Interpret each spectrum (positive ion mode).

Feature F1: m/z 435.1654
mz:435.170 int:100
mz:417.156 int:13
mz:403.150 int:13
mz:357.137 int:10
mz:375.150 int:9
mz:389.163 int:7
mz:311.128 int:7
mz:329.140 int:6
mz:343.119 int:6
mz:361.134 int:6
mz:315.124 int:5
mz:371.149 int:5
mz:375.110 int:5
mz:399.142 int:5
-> Mass differences fit CH2O2 + H2O to 371.149. No confident formula. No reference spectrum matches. RT 4.6 min.

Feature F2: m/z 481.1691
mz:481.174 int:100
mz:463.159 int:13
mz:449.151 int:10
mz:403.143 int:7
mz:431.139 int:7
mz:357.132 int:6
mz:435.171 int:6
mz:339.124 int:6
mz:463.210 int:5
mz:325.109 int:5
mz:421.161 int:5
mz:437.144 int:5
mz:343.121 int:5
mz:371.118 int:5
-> Mass differences fit H2O to 463.159. No confident formula. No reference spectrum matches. RT 4.6 min.

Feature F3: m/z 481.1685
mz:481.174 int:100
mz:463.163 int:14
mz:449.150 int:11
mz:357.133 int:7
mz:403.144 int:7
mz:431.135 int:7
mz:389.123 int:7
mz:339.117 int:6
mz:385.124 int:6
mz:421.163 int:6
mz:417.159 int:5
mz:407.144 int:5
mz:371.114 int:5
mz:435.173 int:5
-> No confident formula. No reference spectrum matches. RT 4.6 min.

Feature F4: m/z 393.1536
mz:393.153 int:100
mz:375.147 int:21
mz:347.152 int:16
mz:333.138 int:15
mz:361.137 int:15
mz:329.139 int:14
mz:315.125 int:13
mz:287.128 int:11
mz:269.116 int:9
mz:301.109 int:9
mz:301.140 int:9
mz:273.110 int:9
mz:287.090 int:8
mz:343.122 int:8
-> Composition C20H25O8+; not identified further. A better scan would help confirm this. RT 4.7 min.

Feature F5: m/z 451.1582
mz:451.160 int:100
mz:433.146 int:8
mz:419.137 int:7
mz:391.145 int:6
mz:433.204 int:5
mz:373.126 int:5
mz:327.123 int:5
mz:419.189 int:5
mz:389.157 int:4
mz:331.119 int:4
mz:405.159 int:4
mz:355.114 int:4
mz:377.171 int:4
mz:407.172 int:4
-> Composition C22H27O10+; not identified further. A better scan would help confirm this. RT 4.7 min.

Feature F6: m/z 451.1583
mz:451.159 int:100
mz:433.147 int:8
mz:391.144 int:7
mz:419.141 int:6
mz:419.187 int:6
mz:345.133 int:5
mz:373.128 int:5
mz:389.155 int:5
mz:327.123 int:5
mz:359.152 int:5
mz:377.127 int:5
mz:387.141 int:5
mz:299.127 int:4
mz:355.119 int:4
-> Composition C22H27O10+; not identified further. A better scan would help confirm this. RT 4.7 min.

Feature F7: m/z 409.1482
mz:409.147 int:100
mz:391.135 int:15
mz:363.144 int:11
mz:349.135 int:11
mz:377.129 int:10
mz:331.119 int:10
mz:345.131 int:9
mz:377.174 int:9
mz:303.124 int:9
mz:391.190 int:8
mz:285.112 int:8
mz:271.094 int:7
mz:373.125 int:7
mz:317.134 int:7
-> Ion formula probably C20H25O9+. RT 4.7 min.

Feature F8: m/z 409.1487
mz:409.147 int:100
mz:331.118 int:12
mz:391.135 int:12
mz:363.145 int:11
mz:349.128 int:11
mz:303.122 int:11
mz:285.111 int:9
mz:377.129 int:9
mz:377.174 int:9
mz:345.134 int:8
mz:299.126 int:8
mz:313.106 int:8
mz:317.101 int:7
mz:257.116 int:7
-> C20H25O9+; most likely C20H24O9 as [M+H]+. No structure assigned. RT 4.7 min.

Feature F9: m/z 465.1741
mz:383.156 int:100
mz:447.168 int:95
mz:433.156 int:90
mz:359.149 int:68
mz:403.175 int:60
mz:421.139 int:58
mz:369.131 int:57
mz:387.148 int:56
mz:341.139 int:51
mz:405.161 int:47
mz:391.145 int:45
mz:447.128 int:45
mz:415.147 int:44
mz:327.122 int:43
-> Ion formula probably C23H29O10+. RT 4.7 min.

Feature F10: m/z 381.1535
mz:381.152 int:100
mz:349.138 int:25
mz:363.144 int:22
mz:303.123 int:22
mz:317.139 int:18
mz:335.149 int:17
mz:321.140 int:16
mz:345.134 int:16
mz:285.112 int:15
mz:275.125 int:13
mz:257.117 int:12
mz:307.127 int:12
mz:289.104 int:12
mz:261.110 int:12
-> C19H25O8+; most likely C19H24O8 as [M+H]+. No structure assigned. RT 4.8 min.

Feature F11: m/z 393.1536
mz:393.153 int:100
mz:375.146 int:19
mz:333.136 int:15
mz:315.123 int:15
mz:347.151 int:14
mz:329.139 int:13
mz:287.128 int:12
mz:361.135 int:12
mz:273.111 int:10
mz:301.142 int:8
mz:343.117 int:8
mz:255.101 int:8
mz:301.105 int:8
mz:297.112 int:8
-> C20H25O8+; most likely C20H24O8 as [M+H]+. No structure assigned. RT 4.9 min.

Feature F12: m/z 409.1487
mz:409.146 int:100 (C20H25O9+ (precursor))
mz:391.135 int:14
mz:349.128 int:12 (C18H21O7+ loss of C2H4O2)
mz:331.118 int:11
mz:377.121 int:11 (C19H21O8+ loss of CH4O)
mz:303.122 int:10 (C17H19O5+)
mz:363.142 int:10 (C19H23O7+ loss of CH2O2)
mz:285.111 int:10 (C17H17O4+)
mz:313.106 int:10 (C18H17O5+ loss of C2H8O4)
mz:391.184 int:8
mz:377.176 int:7
mz:299.127 int:7 (C18H19O4+)
mz:243.101 int:7 (C15H15O3+)
mz:345.133 int:7
-> C20H25O9+; most likely C20H24O9 as [M+H]+. No structure assigned. RT 4.9 min.
Chance of each structure for C20H24O9 [M+H]+: CC1C(=O)OC2C(O)C34C5CC(C(C)(C)C)C36CC(=O)OC6OC4(C(=O)O5)C12O 0.10 | COC(=O)C(C)C1OC(=O)C=C2C1C(O)C1OC(=O)C3(C)C(O)C4OC4C2(C)C13 (in silico) 0.08 | C=C(C(=O)OC)C1CC(=O)CC2OC3C(CC(C)(O)CC2=O)OC(=O)C32OC2C1 0.04 | other 0.78

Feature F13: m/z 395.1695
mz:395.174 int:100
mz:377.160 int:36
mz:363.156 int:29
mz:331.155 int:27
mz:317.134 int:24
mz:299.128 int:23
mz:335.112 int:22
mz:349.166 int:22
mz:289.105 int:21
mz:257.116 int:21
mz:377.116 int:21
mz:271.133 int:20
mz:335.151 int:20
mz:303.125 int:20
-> Composition C20H27O8+; not identified further. A better scan would help confirm this. RT 4.9 min.

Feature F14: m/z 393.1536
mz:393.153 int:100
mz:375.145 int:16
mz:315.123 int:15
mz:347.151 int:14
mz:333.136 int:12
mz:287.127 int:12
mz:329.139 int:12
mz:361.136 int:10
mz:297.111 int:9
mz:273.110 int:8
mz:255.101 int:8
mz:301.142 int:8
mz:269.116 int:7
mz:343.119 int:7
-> C20H25O8+; most likely C20H24O8 as [M+H]+. No structure assigned. RT 5.0 min.

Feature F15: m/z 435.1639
mz:435.165 int:100 (C22H27O9+ (precursor))
mz:417.153 int:10 (C22H25O8+ loss of H2O)
mz:357.134 int:9
mz:375.147 int:9
mz:329.138 int:7 (C19H21O5+)
mz:403.143 int:7
mz:311.127 int:6 (C19H19O4+)
mz:389.159 int:6 (C21H25O7+ loss of CH2O2)
mz:315.123 int:5
mz:371.150 int:5
mz:343.152 int:5 (C20H23O5+ loss of C2H4O4)
mz:339.122 int:5 (C20H19O5+ loss of C2H8O4)
mz:343.119 int:4
mz:269.116 int:4 (C17H17O3+)
-> Composition C22H27O9+; not identified further. A better scan would help confirm this. RT 5.1 min.

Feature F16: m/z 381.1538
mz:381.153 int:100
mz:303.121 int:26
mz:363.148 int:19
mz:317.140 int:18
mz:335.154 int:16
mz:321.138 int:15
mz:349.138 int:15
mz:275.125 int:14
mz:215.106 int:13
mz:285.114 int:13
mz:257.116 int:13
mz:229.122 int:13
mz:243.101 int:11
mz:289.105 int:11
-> C19H25O8+; most likely C19H24O8 as [M+H]+. No structure assigned. RT 5.1 min.

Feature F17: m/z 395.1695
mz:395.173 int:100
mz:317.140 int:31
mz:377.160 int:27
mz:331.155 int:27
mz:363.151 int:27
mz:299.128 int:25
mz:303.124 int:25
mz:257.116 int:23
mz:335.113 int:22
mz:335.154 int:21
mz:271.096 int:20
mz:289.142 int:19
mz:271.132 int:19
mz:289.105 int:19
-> C20H27O8+; most likely C20H26O8 as [M+H]+. No structure assigned. RT 5.1 min.

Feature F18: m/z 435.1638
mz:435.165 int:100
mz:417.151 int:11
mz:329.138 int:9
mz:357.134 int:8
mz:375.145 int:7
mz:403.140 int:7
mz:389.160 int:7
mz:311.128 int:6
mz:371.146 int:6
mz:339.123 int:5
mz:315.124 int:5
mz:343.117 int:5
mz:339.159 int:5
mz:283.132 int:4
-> Composition C22H27O9+; not identified further. A better scan would help confirm this. RT 5.2 min.

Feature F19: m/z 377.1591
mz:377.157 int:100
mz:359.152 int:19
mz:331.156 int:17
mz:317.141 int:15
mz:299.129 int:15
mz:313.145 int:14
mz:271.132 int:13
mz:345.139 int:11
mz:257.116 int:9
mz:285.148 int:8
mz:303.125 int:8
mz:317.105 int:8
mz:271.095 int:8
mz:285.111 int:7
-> C20H25O7+; most likely C20H24O7 as [M+H]+. No structure assigned. RT 5.2 min.

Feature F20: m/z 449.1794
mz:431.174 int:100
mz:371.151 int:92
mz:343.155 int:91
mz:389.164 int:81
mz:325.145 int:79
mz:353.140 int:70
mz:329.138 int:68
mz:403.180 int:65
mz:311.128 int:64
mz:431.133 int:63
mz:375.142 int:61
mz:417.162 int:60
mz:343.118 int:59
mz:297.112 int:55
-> Ion formula probably C23H29O9+. A better scan would help confirm this. RT 5.2 min.

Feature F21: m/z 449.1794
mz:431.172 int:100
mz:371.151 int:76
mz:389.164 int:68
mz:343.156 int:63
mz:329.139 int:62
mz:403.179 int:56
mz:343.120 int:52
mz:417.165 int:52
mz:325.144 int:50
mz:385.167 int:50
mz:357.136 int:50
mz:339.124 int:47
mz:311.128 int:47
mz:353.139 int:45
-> Ion formula probably C23H29O9+. A better scan would help confirm this. RT 5.2 min.

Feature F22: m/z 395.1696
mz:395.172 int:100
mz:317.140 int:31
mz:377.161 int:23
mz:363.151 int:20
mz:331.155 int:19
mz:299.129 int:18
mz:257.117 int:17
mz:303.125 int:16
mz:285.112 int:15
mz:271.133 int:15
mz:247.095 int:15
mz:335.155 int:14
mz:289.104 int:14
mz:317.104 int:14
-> No confident formula. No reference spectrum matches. RT 5.2 min.

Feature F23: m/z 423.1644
mz:423.166 int:100 (C21H27O9+ (precursor))
mz:345.134 int:12
mz:405.152 int:12 (C21H25O8+ loss of H2O)
mz:363.145 int:10
mz:391.142 int:10
mz:299.127 int:9 (C18H19O4+)
mz:327.122 int:9 (C19H19O5+ loss of C2H8O4)
mz:317.139 int:9
mz:303.122 int:8 (C17H19O5+)
mz:377.155 int:8
mz:285.112 int:7
mz:361.161 int:6
mz:313.107 int:6 (C18H17O5+)
mz:359.147 int:6 (C20H23O6+ loss of CH2O2 + H2O)
-> C21H27O9+; most likely C21H26O9 as [M+H]+. No structure assigned. RT 5.3 min.

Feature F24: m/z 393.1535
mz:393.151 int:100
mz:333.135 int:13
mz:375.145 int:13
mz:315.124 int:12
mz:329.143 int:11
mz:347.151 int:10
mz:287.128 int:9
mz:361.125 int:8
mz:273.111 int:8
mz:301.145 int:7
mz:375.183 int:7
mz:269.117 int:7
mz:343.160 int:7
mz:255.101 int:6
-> Composition C20H25O8+; not identified further. A better scan would help confirm this. RT 5.4 min.

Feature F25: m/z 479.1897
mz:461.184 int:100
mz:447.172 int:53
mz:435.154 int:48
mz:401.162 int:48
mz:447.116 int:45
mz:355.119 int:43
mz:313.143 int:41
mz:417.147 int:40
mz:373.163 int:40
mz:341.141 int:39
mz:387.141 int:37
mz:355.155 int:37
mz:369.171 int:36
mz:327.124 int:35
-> Ion formula probably C24H31O10+. A better scan would help confirm this. RT 5.4 min.

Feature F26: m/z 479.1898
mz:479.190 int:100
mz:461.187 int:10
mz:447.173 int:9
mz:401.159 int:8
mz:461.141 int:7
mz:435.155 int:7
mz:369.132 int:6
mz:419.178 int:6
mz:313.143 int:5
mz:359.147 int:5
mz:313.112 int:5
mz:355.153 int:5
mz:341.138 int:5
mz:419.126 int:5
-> Ion formula probably C24H31O10+. RT 5.4 min.

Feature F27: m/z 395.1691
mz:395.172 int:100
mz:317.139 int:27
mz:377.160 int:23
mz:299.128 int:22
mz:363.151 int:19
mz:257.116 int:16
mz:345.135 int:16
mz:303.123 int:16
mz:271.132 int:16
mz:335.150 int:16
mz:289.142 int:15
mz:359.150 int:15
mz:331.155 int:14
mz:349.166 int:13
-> No confident formula. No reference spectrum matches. RT 5.5 min.

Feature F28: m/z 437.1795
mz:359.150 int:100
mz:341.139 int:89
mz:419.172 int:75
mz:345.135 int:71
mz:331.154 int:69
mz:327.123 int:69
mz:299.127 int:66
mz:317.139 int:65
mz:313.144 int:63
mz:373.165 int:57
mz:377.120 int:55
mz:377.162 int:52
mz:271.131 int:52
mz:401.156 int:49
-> Composition C22H29O9+; not identified further. A better scan would help confirm this. RT 5.5 min.

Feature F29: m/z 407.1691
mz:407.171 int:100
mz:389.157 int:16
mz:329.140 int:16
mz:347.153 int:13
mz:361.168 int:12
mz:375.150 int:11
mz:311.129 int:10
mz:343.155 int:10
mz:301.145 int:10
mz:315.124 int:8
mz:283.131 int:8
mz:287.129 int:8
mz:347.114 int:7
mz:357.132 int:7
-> Mass differences fit H2O to 389.157. No confident formula. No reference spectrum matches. RT 5.5 min.

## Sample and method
Source given for the study: environmental samples
MS platform: Q Exactive
Study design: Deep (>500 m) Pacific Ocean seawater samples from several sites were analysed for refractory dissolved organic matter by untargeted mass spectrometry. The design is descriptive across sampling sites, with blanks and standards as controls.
Material: deep seawater dissolved organic matter
Setting: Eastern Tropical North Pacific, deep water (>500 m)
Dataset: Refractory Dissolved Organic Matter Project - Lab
